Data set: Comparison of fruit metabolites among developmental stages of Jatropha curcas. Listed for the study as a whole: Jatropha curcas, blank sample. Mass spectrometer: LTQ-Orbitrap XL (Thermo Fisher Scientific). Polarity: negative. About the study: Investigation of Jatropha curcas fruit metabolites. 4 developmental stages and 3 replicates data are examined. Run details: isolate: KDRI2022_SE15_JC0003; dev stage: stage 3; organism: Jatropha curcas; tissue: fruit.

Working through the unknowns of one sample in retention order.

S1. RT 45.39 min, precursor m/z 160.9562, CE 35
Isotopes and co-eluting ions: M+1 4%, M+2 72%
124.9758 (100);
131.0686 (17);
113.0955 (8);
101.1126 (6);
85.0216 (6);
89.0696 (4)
Tentative composition C6H3Cl2O-. Possibly formed in the source. Much of the strong signal is not assigned to this ion.

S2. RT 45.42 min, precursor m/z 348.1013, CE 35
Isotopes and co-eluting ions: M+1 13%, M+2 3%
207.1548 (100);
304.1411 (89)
Tentative composition C16H18N3O4S-. A better scan would help confirm this. Much of the strong signal is not assigned to this ion.

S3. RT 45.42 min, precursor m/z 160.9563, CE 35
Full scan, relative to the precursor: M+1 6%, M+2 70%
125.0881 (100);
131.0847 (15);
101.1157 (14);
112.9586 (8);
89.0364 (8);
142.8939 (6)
Tentative composition C6H3Cl2O-. Possibly formed in the source. Much of the strong signal is not assigned to this ion.

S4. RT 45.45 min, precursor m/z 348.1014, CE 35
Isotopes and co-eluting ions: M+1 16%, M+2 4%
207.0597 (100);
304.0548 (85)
[M-H]- of C16H19N3O4S; a weak lead is Ampicillin, CC1(C)SC2C(NC(=O)C(N)c3ccccc3)C(=O)N2C1C(=O)O or something close to it. A better scan would help confirm this. Confidence 0.68.
Peaks: m/z 207.0597 C10H11N2OS- (C6H7NO3 lost)
Structure candidates for C16H19N3O4S [M-H]-, most likely first: Ampicillin, CC1(C)SC2C(NC(=O)C(N)c3ccccc3)C(=O)N2C1C(=O)O 68%; Penicillin T, CC1(C)SC2C(NC(=O)Cc3ccc(N)cc3)C(=O)N2C1C(=O)O 3%; something else 29%

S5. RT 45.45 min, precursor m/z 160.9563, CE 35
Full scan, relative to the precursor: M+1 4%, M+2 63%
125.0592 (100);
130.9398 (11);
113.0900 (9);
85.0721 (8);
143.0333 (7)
Tentative composition C6H3Cl2O-. Possibly formed in the source. Much of the strong signal is not assigned to this ion.

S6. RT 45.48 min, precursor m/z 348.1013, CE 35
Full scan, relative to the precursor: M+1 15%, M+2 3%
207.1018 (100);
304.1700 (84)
[M-H]- of C16H19N3O4S; a weak lead is Ampicillin, CC1(C)SC2C(NC(=O)C(N)c3ccccc3)C(=O)N2C1C(=O)O or something close to it. A better scan would help confirm this. Confidence 0.56.
Peaks: m/z 207.1018 C12H15O3- (C4H3N3OS lost)
Structure candidates for C16H19N3O4S [M-H]-, most likely first: Ampicillin, CC1(C)SC2C(NC(=O)C(N)c3ccccc3)C(=O)N2C1C(=O)O 56%; CC1(C)SC2CN(NC(=O)Cc3ccccc3)C(=O)N2C1C(=O)O 6%; Penicillin T, CC1(C)SC2C(NC(=O)Cc3ccc(N)cc3)C(=O)N2C1C(=O)O 6%; cephradine, CC1=C(C(=O)O)N2C(=O)C(NC(=O)C(N)C3=CCC=CC3)C2SC1 4%; something else 28%

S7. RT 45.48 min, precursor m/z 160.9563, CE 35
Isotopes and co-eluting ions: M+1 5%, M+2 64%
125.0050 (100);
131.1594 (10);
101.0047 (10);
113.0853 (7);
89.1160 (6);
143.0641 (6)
Ion formula C6H3Cl2O-; adduct and structure open. Possibly formed in the source. Much of the strong signal is not assigned to this ion.

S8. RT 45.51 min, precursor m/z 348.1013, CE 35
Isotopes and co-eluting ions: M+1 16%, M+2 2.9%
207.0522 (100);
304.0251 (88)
[M-H]- of C16H19N3O4S; a weak lead is Ampicillin, CC1(C)SC2C(NC(=O)C(N)c3ccccc3)C(=O)N2C1C(=O)O or something close to it. A better scan would help confirm this. Confidence 0.68.
Structure candidates for C16H19N3O4S [M-H]-, most likely first: Ampicillin, CC1(C)SC2C(NC(=O)C(N)c3ccccc3)C(=O)N2C1C(=O)O 68%; Penicillin T, CC1(C)SC2C(NC(=O)Cc3ccc(N)cc3)C(=O)N2C1C(=O)O 3%; something else 29%

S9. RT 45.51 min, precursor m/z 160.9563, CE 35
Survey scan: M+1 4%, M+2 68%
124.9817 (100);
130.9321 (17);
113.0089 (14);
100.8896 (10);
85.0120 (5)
Likely inorganic or metal-containing ion. A better scan would help confirm this. Confidence 0.78.

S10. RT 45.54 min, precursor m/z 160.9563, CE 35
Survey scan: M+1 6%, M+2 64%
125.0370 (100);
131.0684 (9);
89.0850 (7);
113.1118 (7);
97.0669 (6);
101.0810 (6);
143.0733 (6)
Ion formula C6H3Cl2O-; adduct and structure open. Possibly formed in the source. Much of the strong signal is not assigned to this ion.

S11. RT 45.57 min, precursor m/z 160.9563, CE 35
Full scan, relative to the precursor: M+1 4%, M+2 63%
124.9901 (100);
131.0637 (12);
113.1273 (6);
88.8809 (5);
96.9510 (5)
Ion formula C6H3Cl2O-; adduct and structure open. Possibly formed in the source. Much of the strong signal is not assigned to this ion.

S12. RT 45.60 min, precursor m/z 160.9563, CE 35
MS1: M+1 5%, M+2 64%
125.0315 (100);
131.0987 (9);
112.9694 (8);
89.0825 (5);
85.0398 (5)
Tentative composition C6H3Cl2O-. Possibly formed in the source. Much of the strong signal is not assigned to this ion.

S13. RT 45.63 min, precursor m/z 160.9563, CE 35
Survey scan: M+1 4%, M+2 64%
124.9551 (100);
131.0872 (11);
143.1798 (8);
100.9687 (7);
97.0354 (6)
Tentative composition C6H3Cl2O-. Possibly formed in the source. Much of the strong signal is not assigned to this ion.

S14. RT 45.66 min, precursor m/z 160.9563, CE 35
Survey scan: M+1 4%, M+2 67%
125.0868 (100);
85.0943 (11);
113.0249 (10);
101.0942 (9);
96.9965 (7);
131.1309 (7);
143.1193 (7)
Tentative composition C6H3Cl2O-. Possibly formed in the source. Much of the strong signal is not assigned to this ion.

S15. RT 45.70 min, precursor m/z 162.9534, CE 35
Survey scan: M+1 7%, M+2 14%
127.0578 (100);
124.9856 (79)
Tentative composition C6H3Cl2O-. The selected precursor is its M+2 isotope peak.

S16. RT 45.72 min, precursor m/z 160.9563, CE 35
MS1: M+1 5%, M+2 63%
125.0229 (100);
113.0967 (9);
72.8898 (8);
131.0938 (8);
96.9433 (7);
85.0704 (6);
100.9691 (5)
Tentative composition C6H3Cl2O-. A better scan would help confirm this. Much of the strong signal is not assigned to this ion.

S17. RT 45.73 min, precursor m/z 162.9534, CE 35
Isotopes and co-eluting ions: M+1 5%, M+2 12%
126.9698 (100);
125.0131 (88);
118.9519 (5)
Tentative composition C6H3Cl2O-. The selected precursor is its M+2 isotope peak.

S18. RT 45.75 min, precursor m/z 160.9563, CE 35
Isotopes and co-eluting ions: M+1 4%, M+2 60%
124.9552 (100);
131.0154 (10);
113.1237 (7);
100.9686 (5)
Tentative composition C6H3Cl2O-. A better scan would help confirm this.

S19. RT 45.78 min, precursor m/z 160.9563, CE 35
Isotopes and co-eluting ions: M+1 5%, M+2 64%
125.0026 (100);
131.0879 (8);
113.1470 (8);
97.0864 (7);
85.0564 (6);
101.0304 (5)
Tentative composition C6H3Cl2O-. A better scan would help confirm this. Much of the strong signal is not assigned to this ion.

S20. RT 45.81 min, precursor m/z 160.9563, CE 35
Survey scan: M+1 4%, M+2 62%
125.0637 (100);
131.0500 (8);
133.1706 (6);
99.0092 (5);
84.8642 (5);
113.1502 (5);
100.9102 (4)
Tentative composition C6H3Cl2O-. A better scan would help confirm this. Much of the strong signal is not assigned to this ion.

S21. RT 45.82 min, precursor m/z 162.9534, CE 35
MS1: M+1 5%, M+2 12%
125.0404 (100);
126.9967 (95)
Tentative composition C6H3Cl2O-. The selected precursor is its M+2 isotope peak.

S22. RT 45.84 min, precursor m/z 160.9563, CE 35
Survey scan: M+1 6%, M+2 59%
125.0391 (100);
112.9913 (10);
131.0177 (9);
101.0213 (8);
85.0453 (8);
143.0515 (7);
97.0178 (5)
Tentative composition C6H3Cl2O-. A better scan would help confirm this. Much of the strong signal is not assigned to this ion.

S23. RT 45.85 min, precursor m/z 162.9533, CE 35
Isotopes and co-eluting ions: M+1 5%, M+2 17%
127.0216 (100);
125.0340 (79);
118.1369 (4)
Tentative composition C6H3Cl2O-. The selected precursor is its M+2 isotope peak.

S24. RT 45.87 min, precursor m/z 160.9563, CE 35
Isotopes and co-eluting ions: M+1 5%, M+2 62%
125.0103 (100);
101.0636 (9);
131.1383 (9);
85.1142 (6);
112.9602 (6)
Tentative composition C6H3Cl2O-. A better scan would help confirm this. Much of the strong signal is not assigned to this ion.

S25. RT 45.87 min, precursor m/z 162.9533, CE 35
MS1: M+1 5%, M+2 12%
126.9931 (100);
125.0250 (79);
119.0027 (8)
Tentative composition C6H3Cl2O-. The selected precursor is its M+2 isotope peak.

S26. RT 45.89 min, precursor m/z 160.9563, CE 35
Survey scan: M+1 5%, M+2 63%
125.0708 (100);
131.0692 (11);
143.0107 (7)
Tentative composition C6H3Cl2O-. A better scan would help confirm this. Much of the strong signal is not assigned to this ion.

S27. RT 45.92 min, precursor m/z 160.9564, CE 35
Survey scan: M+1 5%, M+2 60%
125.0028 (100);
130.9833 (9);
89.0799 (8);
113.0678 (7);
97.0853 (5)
Ion formula C6H3Cl2O-; adduct and structure open. A better scan would help confirm this. Much of the strong signal is not assigned to this ion.

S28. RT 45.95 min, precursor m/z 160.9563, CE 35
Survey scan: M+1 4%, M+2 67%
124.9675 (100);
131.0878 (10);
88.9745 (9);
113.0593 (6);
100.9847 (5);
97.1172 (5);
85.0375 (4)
Tentative composition C6H3Cl2O-. A better scan would help confirm this. Much of the strong signal is not assigned to this ion.

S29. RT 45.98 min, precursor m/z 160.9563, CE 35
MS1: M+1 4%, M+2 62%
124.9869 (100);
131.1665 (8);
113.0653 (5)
Ion formula C6H3Cl2O-; adduct and structure open. A better scan would help confirm this. Much of the strong signal is not assigned to this ion.
